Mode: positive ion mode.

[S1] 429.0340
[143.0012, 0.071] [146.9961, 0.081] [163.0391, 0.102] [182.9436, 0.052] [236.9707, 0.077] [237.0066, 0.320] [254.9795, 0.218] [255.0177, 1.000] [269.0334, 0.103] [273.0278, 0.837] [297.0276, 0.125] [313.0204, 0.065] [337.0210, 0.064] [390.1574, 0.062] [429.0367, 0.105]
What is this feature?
Likely metal adduct ion. Confidence 0.57. RT 409 s.

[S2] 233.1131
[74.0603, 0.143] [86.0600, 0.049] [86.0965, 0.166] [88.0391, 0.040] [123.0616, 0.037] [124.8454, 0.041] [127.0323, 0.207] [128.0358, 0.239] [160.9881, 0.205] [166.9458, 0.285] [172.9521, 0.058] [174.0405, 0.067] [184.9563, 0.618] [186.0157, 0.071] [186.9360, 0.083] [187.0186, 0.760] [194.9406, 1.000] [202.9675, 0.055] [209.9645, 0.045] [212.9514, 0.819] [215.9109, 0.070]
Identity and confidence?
Likely inorganic or metal-containing ion. Confidence 0.80. RT 272 s.

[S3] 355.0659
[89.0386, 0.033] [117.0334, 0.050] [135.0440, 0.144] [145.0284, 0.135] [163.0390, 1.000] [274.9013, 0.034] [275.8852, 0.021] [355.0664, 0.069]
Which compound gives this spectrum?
C15H15O10+; most likely C15H14O10 as [M+H]+. No structure assigned. Confidence 0.72. RT 244 s.
Assigned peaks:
- 355.0664 = C15H15O10+ precursor
- 163.0390 = C9H7O3+
- 145.0284 = C9H5O2+
- 135.0440 = C8H7O2+
- 117.0334 = C8H5O+
Candidates, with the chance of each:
- 0.08 O=C(C=Cc1ccc(O)c(O)c1)OC1C(O)C(=O)OC1C(O)C(=O)O as [M+H]+
- 0.06 2-O-caffeoylglucaric acid, O=C(C=Cc1ccc(O)c(O)c1)OC(C(=O)O)C(O)C(O)C(O)C(=O)O as [M+H-H2O]+
- 0.05 2-caffeoylisocitric acid, O=C(O)CC(C(=O)O)C(OC(=O)C=Cc1ccc(O)c(O)c1)C(=O)O as [M+H]+
- 0.04 O=C(O)CC(CC(=O)O)(OC(=O)C=Cc1ccc(O)c(O)c1)C(=O)O as [M+H]+
- 0.77 other

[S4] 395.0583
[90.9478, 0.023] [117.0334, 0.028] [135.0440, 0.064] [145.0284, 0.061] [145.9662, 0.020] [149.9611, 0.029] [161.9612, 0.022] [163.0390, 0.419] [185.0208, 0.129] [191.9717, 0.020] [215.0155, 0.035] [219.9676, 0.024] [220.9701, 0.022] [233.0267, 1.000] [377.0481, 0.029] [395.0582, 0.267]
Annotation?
[M+Na]+ of C15H16O11; best candidate, uncertain: 2-O-caffeoylglucaric acid, O=C(C=Cc1ccc(O)c(O)c1)OC(C(=O)O)C(O)C(O)C(O)C(=O)O. Class: Organooxygen compounds. Confidence 0.57. RT 339 s.
Assigned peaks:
- 395.0582 = C15H16NaO11+ precursor
- 233.0267 = C6H10NaO8+
- 185.0208 = C9H6NaO3+
- 163.0390 = C9H7O3+
- 145.0284 = C9H5O2+
- 135.0440 = C8H7O2+
Candidates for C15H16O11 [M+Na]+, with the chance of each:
- 0.57 2-O-caffeoylglucaric acid, O=C(C=Cc1ccc(O)c(O)c1)OC(C(=O)O)C(O)C(O)C(O)C(=O)O
- 0.06 O=C(C=Cc1ccc(O)c(O)c1)OC(=O)C(O)C(O)C(O)C(O)C(=O)O
- 0.37 other

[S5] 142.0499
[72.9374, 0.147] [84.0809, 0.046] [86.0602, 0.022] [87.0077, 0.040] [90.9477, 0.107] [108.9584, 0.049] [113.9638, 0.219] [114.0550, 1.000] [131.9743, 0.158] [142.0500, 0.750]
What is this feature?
Ion formula probably C6H8NO3+. Confidence 0.66. RT 274 s.
Assigned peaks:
- 142.0500 = C6H8NO3+ precursor
- 114.0550 = C5H8NO2+ (CO lost)
- 87.0077 = C3H3O3+ (C3H5N lost)

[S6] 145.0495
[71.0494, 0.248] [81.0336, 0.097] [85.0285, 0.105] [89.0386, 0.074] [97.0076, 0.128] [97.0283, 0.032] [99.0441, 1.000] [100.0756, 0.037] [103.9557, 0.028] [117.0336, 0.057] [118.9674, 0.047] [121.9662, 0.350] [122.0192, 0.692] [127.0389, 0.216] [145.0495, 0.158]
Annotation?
Ion formula C6H9O4+; adduct and structure open. This scan alone may not settle the call. Confidence 0.96. RT 334 s.
Assigned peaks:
- 145.0495 = C6H9O4+ precursor
- 127.0389 = C6H7O3+ (H2O lost)
- 99.0441 = C5H7O2+ (CH2O2 lost)
- 85.0285 = C4H5O2+ (C2H4O2 lost)
- 81.0336 = C5H5O+ (CH2O2 + H2O lost)
- 71.0494 = C4H7O+ (C2H2O3 lost)

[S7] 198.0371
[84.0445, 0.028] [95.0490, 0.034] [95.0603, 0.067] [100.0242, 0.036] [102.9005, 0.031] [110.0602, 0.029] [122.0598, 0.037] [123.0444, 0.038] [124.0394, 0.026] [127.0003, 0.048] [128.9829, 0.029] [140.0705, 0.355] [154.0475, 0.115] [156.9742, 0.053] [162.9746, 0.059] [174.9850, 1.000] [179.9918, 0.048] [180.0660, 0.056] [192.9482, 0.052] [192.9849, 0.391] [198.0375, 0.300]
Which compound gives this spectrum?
Ion formula C6H9NNaO5+; adduct and structure open. Another ion of the same compound would help confirm this. Some main peaks are unassigned, so the spectrum may be mixed. RT 335 s.

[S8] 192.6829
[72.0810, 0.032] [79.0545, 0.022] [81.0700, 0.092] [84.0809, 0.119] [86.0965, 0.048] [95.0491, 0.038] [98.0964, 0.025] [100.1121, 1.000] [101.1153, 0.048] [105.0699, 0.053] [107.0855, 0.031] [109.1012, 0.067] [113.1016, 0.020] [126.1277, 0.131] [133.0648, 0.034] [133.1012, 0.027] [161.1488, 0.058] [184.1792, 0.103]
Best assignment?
Formula: undetermined. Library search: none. RT 456 s.

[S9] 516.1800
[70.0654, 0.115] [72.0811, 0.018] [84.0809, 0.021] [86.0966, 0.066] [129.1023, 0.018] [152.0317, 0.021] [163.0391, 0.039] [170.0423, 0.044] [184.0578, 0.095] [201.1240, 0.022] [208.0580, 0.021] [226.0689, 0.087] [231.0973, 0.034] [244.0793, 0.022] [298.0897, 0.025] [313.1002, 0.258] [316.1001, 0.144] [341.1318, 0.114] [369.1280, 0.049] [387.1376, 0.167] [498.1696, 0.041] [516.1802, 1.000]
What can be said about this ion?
Ion formula probably C19H31N3NaO12+. Confidence 0.56. RT 459 s.
Assigned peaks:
- 516.1802 = C19H31N3NaO12+ precursor
- 498.1696 = C19H29N3NaO11+ (H2O lost)
- 387.1376 = C14H24N2NaO9+
- 341.1318 = C13H22N2NaO7+
- 316.1001 = C11H19NNaO8+
- 313.1002 = C11H18N2NaO7+
- 298.0897 = C11H17NNaO7+
- 244.0793 = C8H15NNaO6+
- 231.0973 = C9H15N2O5+
- 226.0689 = C8H13NNaO5+
- 208.0580 = C8H11NNaO4+
- 201.1240 = C9H17N2O3+
- 184.0578 = C6H11NNaO4+
- 170.0423 = C5H9NNaO4+
- 163.0391 = C9H7O3+
- 152.0317 = C5H7NNaO3+
- 129.1023 = C6H13N2O+
- 86.0966 = C5H12N+
- 84.0809 = C5H10N+
- 72.0811 = C4H10N+
- 70.0654 = C4H8N+
Candidates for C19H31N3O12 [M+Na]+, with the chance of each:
- 0.39 CC(=O)NC1C(O)OC(CO)C(O)C1OC(C)C(=O)NC(C)C(=O)NC(CCC(=O)O)C(=O)O
- 0.61 other

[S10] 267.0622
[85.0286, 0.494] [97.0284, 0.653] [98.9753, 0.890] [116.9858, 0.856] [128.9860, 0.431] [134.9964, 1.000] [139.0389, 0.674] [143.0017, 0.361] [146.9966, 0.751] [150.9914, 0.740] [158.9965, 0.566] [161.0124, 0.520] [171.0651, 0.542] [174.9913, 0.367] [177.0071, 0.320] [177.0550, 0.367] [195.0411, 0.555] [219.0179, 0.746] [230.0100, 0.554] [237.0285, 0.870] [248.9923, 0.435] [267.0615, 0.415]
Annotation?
Low-mass fragments fit 139.0389 C7H7O3+, 97.0284 C5H5O2+, 85.0286 C4H5O2+. Formula: undetermined. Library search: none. RT 233 s.

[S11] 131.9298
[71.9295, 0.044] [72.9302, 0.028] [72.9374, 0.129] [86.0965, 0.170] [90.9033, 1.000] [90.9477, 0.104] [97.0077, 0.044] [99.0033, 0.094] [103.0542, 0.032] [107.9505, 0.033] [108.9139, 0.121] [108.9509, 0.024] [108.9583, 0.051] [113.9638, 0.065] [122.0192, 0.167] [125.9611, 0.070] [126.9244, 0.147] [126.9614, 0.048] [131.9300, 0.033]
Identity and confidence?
Likely inorganic or metal-containing ion. Confidence 0.80. RT 414 s.

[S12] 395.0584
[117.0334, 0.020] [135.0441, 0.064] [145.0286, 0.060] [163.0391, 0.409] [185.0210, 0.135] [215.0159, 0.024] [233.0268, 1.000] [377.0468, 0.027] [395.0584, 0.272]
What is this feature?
[M+Na]+ of C15H16O11; best candidate, uncertain: 2-O-caffeoylglucaric acid, O=C(C=Cc1ccc(O)c(O)c1)OC(C(=O)O)C(O)C(O)C(O)C(=O)O. Class: Organooxygen compounds. Confidence 0.60. RT 405 s.
Assigned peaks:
- 395.0584 = C15H16NaO11+ precursor
- 233.0268 = C6H10NaO8+
- 185.0210 = C9H6NaO3+
- 163.0391 = C9H7O3+
- 145.0286 = C9H5O2+
- 135.0441 = C8H7O2+
Candidates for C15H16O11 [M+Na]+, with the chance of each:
- 0.60 2-O-caffeoylglucaric acid, O=C(C=Cc1ccc(O)c(O)c1)OC(C(=O)O)C(O)C(O)C(O)C(=O)O
- 0.04 O=C(C=Cc1ccc(O)c(O)c1)OC(=O)C(O)C(O)C(O)C(O)C(=O)O
- 0.36 other

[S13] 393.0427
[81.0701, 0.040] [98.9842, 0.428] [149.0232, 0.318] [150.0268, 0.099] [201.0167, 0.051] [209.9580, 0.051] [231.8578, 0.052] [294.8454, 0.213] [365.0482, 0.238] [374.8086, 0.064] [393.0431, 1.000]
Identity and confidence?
Neutral losses: CO to 365.0482. Low-mass fragments fit 81.0701 C6H9+. Formula: undetermined. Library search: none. RT 254 s.

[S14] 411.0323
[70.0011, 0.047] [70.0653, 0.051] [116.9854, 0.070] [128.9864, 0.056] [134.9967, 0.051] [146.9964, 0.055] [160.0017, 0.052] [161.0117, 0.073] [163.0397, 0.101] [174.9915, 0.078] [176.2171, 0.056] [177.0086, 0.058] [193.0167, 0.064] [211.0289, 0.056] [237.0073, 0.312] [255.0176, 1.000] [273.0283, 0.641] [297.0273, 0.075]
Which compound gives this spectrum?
Likely metal adduct ion. Confidence 0.57. RT 430 s.

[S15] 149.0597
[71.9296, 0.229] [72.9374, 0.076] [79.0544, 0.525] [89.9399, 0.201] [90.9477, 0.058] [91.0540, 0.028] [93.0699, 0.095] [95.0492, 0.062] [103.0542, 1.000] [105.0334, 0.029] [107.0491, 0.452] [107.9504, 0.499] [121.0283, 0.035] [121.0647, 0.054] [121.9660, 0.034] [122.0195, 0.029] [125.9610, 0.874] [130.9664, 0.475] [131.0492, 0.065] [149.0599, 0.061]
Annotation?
C9H9O2+; most likely C9H8O2 as [M+H]+. No structure assigned. RT 229 s.

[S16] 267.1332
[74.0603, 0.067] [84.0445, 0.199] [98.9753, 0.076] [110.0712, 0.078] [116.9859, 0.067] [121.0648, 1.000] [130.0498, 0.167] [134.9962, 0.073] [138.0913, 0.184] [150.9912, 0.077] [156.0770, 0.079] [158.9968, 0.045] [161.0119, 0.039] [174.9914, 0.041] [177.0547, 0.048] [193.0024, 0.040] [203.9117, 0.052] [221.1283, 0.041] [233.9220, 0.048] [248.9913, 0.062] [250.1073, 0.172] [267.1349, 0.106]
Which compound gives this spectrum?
[M+H]+ of C13H18N2O4; best candidate, uncertain: gamma-glutamyltyramine, NC(CCC(=O)NCCc1ccc(O)cc1)C(=O)O. Class: Carboxylic acids and derivatives. Confidence 0.67. RT 441 s.
Assigned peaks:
- 267.1349 = C13H19N2O4+ precursor
- 250.1073 = C13H16NO4+ (NH3 lost)
- 221.1283 = C12H17N2O2+ (CH2O2 lost)
- 177.0547 = C10H9O3+ (C3H10N2O lost)
- 138.0913 = C8H12NO+
- 130.0498 = C5H8NO3+
- 121.0648 = C8H9O+
- 84.0445 = C4H6NO+
- 74.0603 = C3H8NO+
Candidates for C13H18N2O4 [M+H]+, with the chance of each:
- 0.67 gamma-glutamyltyramine, NC(CCC(=O)NCCc1ccc(O)cc1)C(=O)O
- 0.03 NC(=O)CCC(NCCc1ccc(O)cc1)C(=O)O
- 0.30 other

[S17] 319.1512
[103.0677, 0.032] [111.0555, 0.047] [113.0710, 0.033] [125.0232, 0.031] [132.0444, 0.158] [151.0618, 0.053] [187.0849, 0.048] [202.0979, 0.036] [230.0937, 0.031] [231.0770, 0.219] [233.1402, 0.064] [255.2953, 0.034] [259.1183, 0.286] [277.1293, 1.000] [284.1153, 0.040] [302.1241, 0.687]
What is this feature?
Neutral losses: NH3 to 302.1241. Candidate ion formulas, none certain: C13H23N2O7+ 0.27. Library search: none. RT 378 s.

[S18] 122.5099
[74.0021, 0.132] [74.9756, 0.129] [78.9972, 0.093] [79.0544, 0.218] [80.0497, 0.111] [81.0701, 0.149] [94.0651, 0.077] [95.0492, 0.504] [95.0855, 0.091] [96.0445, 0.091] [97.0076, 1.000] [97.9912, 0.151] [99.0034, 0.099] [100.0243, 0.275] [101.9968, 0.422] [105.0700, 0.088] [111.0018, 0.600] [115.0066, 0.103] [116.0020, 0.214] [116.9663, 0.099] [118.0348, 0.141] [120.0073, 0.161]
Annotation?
Formula: undetermined. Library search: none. RT 347 s.

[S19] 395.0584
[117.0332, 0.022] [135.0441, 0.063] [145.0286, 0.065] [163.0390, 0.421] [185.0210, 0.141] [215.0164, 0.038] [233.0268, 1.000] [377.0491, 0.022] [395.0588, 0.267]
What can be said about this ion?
[M+Na]+ of C15H16O11; best candidate, uncertain: 2-O-caffeoylglucaric acid, O=C(C=Cc1ccc(O)c(O)c1)OC(C(=O)O)C(O)C(O)C(O)C(=O)O. Class: Organooxygen compounds. Confidence 0.60. RT 248 s.
Assigned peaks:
- 395.0588 = C15H16NaO11+ precursor
- 233.0268 = C6H10NaO8+
- 185.0210 = C9H6NaO3+
- 163.0390 = C9H7O3+
- 145.0286 = C9H5O2+
- 135.0441 = C8H7O2+
Candidates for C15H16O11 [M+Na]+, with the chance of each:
- 0.60 2-O-caffeoylglucaric acid, O=C(C=Cc1ccc(O)c(O)c1)OC(C(=O)O)C(O)C(O)C(O)C(=O)O
- 0.04 O=C(C=Cc1ccc(O)c(O)c1)OC(=O)C(O)C(O)C(O)C(O)C(=O)O
- 0.36 other

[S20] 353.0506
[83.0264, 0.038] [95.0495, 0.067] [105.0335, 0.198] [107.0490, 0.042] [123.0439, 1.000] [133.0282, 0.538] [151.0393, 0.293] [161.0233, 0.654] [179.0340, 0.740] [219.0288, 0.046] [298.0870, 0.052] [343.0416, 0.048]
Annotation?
C15H13O10+; most likely C15H12O10 as [M+H]+. No structure assigned. Class: Coumarins and derivatives. Confidence 0.86. RT 396 s.
Assigned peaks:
- 219.0288 = C11H7O5+
- 179.0340 = C9H7O4+
- 161.0233 = C9H5O3+
- 151.0393 = C8H7O3+
- 133.0282 = C8H5O2+
- 123.0439 = C7H7O2+
- 107.0490 = C7H7O+
- 105.0335 = C7H5O+
- 95.0495 = C6H7O+

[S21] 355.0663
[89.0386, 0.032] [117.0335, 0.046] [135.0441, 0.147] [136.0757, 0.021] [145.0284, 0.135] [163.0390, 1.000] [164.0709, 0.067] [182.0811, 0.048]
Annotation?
C15H15O10+; most likely C15H14O10 as [M+H]+. No structure assigned. Confidence 0.72. RT 434 s.
Assigned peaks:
- 163.0390 = C9H7O3+
- 145.0284 = C9H5O2+
- 135.0441 = C8H7O2+
- 117.0335 = C8H5O+
Candidates, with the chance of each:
- 0.08 O=C(C=Cc1ccc(O)c(O)c1)OC1C(O)C(=O)OC1C(O)C(=O)O as [M+H]+
- 0.06 2-O-caffeoylglucaric acid, O=C(C=Cc1ccc(O)c(O)c1)OC(C(=O)O)C(O)C(O)C(O)C(=O)O as [M+H-H2O]+
- 0.05 2-caffeoylisocitric acid, O=C(O)CC(C(=O)O)C(OC(=O)C=Cc1ccc(O)c(O)c1)C(=O)O as [M+H]+
- 0.04 O=C(O)CC(CC(=O)O)(OC(=O)C=Cc1ccc(O)c(O)c1)C(=O)O as [M+H]+
- 0.77 other

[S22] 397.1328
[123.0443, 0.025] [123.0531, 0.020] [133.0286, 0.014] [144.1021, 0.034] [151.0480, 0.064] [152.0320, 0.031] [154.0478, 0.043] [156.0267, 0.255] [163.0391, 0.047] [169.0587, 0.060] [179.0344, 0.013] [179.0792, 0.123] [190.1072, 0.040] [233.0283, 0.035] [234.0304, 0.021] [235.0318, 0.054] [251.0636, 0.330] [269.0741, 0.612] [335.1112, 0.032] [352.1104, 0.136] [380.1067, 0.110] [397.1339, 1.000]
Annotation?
Neutral losses: NH3 to 380.1067, CH3NO to 352.1104. Low-mass fragments fit 144.1021 C7H14NO2+. Candidate ion formulas, none certain: C14H22N4NaO8+ 0.15. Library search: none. RT 354 s.

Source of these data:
Organism or sample type: Solanum lycopersicum
MS platform: Q Exactive
This injection: material: Stem; extract: methanol-water (1:1); method: Scherzo column, positive ESI, Q Exactive
Data set: Tomato Endophyte Positive Mode
Repository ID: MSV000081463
